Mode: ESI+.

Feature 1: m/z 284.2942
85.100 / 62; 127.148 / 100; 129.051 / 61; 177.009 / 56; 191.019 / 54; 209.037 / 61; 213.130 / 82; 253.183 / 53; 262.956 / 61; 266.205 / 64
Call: Best ion formula, uncertain: C18H38NO+. Much of the strong signal is not assigned to this ion. tR 1.3 min.

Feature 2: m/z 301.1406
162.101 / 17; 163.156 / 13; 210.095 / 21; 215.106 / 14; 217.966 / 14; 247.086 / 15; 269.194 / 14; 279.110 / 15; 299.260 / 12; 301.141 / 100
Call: Best ion formula, uncertain: C16H22NaO4+. Another ion of the same compound would help confirm this. Much of the strong signal is not assigned to this ion. tR 1.7 min.

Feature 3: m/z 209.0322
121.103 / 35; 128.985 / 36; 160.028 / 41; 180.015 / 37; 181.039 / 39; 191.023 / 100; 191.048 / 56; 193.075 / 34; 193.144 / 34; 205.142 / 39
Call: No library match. No formula scored well. Precursor loses H2O to 191.023, CO to 181.039. tR 1.0 min.

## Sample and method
Mass spectrometer: maXis
Run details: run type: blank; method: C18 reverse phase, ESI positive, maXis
Dataset: Shiseido skin samples
